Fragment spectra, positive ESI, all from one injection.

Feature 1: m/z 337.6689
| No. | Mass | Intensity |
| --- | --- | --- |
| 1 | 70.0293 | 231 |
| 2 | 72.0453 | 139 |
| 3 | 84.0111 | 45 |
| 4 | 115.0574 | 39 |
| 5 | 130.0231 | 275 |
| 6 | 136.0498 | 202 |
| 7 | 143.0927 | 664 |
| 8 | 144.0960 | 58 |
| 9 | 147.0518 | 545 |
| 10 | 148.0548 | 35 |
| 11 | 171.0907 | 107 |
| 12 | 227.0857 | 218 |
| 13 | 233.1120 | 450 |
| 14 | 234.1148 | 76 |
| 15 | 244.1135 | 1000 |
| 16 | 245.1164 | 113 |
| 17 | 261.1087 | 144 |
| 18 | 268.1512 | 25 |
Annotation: By mass alone: 70.0293 C3H4NO+. Formula: undetermined. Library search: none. Retention 2.5 min.

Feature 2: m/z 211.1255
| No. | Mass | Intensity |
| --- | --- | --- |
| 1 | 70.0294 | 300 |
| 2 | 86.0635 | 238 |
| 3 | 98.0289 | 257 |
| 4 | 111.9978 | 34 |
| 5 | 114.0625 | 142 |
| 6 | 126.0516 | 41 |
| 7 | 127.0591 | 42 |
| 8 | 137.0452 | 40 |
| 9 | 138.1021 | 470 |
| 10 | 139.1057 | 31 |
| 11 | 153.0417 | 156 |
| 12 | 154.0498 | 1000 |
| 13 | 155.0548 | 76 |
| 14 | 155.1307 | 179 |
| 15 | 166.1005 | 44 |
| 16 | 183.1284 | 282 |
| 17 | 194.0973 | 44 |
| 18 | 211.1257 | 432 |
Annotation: Formula: undetermined. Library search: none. Retention 2.6 min.

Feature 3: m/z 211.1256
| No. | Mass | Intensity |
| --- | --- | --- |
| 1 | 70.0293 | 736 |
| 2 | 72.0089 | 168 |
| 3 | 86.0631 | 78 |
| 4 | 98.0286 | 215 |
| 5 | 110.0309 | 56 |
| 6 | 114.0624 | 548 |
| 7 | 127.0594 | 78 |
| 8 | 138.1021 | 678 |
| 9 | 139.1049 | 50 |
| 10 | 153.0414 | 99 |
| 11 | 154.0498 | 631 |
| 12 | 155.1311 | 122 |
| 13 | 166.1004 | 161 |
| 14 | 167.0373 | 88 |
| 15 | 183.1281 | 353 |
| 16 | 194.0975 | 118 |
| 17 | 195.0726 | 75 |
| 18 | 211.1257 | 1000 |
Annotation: Losses from the precursor: NH3 to 194.0975. Formula: undetermined. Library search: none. Retention 2.7 min.

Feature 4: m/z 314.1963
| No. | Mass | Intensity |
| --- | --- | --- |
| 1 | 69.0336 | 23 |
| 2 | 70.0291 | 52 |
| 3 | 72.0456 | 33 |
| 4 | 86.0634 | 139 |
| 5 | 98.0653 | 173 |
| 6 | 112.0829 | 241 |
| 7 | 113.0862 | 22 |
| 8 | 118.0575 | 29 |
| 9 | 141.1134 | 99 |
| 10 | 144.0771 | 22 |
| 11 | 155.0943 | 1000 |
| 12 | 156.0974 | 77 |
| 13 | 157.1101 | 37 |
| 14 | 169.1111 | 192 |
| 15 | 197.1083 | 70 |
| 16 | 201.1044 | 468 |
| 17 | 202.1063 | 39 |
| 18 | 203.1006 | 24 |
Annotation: By mass alone: 141.1134 C6H13N4+, 70.0291 C3H4NO+. Formula: undetermined. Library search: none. Retention 2.7 min.

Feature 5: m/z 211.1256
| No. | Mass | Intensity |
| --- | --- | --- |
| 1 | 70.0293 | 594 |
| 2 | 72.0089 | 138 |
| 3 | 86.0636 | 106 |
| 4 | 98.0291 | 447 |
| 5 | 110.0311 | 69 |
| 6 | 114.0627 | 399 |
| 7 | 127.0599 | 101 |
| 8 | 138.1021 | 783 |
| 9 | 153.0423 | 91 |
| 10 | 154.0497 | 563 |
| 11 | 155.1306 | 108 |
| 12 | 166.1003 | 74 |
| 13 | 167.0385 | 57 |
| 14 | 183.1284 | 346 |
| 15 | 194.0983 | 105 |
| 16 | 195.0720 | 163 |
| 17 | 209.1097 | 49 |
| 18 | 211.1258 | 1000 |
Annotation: Losses from the precursor: NH3 to 194.0983. Formula: undetermined. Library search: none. Retention 2.7 min.

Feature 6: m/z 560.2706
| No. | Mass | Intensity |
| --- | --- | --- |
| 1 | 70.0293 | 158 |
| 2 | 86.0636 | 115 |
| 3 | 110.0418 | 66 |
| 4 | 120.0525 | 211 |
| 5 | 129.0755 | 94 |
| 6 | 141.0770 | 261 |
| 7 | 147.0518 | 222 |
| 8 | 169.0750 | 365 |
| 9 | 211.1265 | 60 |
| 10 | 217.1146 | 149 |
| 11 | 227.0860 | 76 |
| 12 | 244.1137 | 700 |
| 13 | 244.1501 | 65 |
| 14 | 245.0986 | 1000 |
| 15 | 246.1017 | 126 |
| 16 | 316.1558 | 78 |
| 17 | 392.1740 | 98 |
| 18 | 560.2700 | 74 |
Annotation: By mass alone: 141.0770 C5H9N4O+, 70.0293 C3H4NO+. Formula: undetermined. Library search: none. Retention 2.7 min.

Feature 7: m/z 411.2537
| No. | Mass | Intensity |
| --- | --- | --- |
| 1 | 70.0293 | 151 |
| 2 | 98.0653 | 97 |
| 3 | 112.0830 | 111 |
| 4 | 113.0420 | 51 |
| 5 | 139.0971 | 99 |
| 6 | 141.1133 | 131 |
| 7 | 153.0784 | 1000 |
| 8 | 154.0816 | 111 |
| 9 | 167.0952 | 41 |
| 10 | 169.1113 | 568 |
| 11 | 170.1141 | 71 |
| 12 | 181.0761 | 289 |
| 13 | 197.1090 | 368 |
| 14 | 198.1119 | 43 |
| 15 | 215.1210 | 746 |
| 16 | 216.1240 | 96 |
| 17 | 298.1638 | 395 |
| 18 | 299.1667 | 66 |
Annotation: By mass alone: 141.1133 C6H13N4+, 70.0293 C3H4NO+. Formula: undetermined. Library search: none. Retention 2.8 min.

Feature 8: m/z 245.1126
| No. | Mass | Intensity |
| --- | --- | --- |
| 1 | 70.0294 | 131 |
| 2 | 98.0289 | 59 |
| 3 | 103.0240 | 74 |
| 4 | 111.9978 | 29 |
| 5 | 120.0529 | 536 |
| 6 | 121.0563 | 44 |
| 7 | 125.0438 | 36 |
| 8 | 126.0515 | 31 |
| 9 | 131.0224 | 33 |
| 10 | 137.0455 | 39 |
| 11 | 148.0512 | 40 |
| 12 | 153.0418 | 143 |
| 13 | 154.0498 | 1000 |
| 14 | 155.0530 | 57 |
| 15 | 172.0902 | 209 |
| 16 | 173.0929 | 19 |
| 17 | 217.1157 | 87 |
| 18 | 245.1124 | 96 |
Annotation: Losses from the precursor: C3H9NO2 to 154.0498. By mass alone: 154.0498 C7H8NO3+. Formula: undetermined. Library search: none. Retention 2.8 min.

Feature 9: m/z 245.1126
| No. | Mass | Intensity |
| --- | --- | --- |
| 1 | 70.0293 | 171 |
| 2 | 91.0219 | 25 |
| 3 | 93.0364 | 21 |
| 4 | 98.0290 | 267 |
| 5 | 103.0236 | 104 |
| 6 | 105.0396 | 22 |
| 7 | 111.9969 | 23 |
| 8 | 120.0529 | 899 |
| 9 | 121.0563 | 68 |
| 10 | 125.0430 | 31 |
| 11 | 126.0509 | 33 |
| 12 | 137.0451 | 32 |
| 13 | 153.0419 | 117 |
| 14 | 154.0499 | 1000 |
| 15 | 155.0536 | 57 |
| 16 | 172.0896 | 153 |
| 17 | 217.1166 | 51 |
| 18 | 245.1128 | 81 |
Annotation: Losses from the precursor: C3H9NO2 to 154.0499. By mass alone: 154.0499 C7H8NO3+, 70.0293 C3H4NO+. Formula: undetermined. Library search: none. Retention 3.0 min.

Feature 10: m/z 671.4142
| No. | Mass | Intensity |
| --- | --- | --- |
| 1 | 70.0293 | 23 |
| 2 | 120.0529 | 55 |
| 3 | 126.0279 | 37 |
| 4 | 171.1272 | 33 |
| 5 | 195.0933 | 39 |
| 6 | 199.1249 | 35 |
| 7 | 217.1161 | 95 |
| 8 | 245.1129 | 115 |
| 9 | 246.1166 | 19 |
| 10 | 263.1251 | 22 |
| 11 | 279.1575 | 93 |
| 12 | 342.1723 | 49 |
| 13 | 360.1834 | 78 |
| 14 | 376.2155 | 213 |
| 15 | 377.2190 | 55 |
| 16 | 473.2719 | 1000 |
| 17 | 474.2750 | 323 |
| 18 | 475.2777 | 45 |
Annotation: Ion formula probably C35H55N6O7+. This spectrum alone may not be enough to confirm it. (p = 0.53). Retention 3.4 min.
Peak assignments: 245.1129 C10H17N2O5+ | 376.2155 C24H28N2O2+• | 473.2719 C20H37N6O7+ (C15H18 lost)

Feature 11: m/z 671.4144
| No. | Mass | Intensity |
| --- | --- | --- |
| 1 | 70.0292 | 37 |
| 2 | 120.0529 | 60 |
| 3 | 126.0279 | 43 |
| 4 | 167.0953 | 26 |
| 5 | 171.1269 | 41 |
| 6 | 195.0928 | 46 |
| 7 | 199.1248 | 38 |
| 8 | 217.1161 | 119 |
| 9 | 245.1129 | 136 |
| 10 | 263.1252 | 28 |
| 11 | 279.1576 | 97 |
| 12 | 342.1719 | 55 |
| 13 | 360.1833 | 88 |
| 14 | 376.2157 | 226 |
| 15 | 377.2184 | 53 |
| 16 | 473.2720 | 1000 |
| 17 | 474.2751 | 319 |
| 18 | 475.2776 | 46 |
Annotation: Ion formula probably C35H55N6O7+. This spectrum alone may not be enough to confirm it. (p = 0.53). Retention 3.4 min.
Peak assignments: 245.1129 C10H17N2O5+ | 342.1719 C21H20N5+ | 376.2157 C24H28N2O2+• | 473.2720 C20H37N6O7+ (C15H18 lost)

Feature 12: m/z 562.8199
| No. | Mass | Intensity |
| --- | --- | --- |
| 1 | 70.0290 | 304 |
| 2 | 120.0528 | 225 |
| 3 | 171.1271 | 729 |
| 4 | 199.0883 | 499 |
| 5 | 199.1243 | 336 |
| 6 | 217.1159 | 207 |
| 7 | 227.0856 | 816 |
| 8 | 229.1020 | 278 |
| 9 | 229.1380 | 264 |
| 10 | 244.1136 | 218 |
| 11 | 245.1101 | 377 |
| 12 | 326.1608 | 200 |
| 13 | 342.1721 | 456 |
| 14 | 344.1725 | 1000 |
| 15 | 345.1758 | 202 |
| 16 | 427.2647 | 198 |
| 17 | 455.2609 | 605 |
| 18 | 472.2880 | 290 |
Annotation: By mass alone: 70.0290 C3H4NO+. Formula: undetermined. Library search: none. Retention 3.5 min.

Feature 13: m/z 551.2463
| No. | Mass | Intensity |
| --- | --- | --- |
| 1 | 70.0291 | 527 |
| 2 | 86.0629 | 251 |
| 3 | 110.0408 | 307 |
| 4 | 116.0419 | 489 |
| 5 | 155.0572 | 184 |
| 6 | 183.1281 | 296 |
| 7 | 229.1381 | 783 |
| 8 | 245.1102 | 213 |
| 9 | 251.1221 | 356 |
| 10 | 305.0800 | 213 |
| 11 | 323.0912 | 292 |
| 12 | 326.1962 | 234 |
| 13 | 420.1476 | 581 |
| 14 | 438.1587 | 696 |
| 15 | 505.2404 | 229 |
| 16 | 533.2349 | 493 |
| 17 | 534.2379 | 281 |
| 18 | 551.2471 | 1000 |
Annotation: Losses from the precursor: H2O to 533.2349, CH2O2 to 505.2404. By mass alone: 70.0291 C3H4NO+. Formula: undetermined. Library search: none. Retention 3.7 min.

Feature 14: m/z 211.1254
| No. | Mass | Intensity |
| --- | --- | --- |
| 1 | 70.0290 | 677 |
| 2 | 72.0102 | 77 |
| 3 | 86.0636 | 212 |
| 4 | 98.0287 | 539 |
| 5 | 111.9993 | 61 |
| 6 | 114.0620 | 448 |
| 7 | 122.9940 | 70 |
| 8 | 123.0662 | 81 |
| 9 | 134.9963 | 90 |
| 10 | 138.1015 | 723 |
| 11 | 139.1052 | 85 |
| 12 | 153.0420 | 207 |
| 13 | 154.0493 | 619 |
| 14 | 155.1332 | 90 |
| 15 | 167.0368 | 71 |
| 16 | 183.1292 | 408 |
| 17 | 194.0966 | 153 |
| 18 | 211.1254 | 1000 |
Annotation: Losses from the precursor: CO to 183.1292. Formula: undetermined. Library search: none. Retention 3.9 min.

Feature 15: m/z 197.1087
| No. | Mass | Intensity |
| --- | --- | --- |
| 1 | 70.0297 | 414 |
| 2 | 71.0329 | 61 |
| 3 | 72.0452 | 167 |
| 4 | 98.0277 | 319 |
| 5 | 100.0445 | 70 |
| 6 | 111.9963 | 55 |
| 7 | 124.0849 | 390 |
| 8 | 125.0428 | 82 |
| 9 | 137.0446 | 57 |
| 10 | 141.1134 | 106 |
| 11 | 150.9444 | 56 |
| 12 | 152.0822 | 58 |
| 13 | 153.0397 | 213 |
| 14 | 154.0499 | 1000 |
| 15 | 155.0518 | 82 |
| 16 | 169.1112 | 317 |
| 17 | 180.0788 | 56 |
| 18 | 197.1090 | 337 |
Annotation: Formula: undetermined. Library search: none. Retention 3.9 min.

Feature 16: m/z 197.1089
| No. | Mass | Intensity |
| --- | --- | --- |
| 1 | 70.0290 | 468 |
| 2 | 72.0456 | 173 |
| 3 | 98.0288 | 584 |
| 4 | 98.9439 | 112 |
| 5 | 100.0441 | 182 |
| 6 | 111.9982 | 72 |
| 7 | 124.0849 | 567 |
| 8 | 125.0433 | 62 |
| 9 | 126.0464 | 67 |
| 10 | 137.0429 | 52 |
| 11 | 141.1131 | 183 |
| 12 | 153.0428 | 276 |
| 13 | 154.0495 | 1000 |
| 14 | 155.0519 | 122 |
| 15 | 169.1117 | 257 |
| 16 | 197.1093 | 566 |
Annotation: Formula: undetermined. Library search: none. Retention 3.9 min.

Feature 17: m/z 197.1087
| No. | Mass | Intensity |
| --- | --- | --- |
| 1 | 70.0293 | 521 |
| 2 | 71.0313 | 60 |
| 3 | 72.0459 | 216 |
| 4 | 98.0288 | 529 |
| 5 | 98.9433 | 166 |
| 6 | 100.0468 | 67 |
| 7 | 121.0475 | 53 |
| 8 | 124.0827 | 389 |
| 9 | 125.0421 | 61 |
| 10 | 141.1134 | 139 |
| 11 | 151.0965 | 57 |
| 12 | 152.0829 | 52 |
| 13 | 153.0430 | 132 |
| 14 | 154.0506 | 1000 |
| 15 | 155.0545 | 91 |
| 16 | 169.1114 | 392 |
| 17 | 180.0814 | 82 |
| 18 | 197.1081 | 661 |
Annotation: Formula: undetermined. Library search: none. Retention 4.0 min.

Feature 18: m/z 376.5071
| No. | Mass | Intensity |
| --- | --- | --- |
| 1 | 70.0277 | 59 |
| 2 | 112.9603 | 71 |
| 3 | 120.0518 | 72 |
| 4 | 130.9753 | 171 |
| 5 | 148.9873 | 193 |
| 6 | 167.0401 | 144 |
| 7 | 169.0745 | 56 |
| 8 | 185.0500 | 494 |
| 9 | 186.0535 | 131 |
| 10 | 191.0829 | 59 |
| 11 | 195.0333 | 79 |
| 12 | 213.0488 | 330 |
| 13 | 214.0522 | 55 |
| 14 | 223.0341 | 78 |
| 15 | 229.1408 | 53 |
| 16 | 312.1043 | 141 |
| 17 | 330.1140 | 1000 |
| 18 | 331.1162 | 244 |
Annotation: Reads as inorganic or metal-containing ion. This scan alone may not settle the call. (p = 0.78). Retention 4.1 min.

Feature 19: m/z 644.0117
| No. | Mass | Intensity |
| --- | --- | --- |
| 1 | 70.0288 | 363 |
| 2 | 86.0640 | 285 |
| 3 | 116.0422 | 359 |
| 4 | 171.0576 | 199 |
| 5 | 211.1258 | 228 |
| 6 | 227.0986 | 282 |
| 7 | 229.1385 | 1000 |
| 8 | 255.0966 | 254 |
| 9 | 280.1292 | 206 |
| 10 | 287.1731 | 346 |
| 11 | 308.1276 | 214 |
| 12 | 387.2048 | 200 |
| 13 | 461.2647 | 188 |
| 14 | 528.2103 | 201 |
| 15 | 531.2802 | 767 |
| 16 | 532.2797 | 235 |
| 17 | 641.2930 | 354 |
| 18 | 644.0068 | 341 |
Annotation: By mass alone: 70.0288 C3H4NO+. Formula: undetermined. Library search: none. Retention 4.1 min.

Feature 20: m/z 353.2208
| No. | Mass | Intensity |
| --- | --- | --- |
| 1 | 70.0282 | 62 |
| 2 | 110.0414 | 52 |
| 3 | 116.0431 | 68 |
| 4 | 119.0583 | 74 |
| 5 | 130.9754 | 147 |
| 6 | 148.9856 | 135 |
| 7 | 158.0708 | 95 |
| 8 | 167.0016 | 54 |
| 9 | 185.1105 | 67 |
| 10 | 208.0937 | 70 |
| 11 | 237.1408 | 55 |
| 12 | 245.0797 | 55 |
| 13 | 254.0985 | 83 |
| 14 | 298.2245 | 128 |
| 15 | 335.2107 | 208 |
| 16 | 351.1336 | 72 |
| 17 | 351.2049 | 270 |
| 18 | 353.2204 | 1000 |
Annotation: Losses from the precursor: H2O to 335.2107. By mass alone: 70.0282 C3H4NO+. Formula: undetermined. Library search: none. Retention 4.1 min.

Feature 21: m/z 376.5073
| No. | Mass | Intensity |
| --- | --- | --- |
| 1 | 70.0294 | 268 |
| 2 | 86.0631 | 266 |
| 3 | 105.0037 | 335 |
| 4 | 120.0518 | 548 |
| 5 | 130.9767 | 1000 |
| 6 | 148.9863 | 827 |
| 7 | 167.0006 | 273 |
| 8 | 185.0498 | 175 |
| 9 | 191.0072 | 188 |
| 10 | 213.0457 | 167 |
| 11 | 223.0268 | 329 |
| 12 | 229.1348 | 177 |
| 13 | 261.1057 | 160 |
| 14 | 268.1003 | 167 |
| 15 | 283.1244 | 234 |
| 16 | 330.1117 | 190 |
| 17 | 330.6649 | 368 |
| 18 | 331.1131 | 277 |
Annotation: Reads as inorganic or metal-containing ion. This scan alone may not settle the call. (p = 0.78). Retention 4.1 min.

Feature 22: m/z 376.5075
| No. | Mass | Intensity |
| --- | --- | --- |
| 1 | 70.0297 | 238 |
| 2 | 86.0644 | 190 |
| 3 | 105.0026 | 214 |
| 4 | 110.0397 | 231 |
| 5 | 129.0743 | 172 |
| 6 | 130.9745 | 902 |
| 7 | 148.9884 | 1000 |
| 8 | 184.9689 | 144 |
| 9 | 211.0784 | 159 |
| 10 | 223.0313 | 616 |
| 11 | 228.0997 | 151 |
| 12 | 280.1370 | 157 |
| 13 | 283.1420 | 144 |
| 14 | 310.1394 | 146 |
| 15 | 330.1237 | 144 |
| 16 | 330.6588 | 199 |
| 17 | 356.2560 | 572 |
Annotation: Reads as inorganic or metal-containing ion. This scan alone may not settle the call. (p = 0.78). Retention 4.2 min.

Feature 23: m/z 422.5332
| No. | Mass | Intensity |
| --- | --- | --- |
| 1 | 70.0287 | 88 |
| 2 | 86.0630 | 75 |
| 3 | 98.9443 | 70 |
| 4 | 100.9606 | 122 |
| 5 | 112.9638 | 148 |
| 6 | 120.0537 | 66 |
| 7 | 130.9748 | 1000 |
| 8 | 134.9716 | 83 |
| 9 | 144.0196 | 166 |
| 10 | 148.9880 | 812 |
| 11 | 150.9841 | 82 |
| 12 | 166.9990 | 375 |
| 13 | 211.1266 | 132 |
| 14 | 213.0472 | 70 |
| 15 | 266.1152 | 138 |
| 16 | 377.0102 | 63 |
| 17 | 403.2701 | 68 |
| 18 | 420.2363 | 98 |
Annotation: Reads as inorganic or metal-containing ion. (p = 0.80). Retention 4.2 min.

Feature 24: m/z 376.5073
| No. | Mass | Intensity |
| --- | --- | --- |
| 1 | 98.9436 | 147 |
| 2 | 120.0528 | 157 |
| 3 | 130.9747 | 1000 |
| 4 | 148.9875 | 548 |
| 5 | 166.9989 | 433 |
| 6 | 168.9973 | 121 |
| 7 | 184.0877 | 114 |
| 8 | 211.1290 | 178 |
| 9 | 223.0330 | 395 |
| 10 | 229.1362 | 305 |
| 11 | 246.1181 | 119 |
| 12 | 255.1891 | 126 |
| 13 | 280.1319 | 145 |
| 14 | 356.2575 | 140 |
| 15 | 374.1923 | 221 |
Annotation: Reads as inorganic or metal-containing ion. This scan alone may not settle the call. (p = 0.78). Retention 4.2 min.

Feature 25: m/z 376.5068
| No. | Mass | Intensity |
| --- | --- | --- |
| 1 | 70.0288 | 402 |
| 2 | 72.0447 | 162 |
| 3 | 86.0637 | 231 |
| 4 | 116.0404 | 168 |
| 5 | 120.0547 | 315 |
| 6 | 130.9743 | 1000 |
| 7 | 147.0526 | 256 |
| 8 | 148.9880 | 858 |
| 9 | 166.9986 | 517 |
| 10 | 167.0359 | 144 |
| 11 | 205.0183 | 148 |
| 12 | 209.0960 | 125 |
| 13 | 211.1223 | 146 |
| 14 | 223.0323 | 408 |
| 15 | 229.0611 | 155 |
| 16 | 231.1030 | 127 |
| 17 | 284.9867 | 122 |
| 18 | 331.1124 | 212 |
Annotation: Reads as inorganic or metal-containing ion. This scan alone may not settle the call. (p = 0.76). Retention 4.2 min.

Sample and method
Species named by the depositors: Skin microbe isolates
Mass spectrometer: impact HD
Preparation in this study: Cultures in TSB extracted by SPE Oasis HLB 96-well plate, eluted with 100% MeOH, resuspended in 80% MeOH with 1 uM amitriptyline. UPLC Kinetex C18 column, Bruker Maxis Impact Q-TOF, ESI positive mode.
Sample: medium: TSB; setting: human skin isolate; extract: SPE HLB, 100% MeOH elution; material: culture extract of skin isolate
Dataset: Human Skin Microbiome Isolates
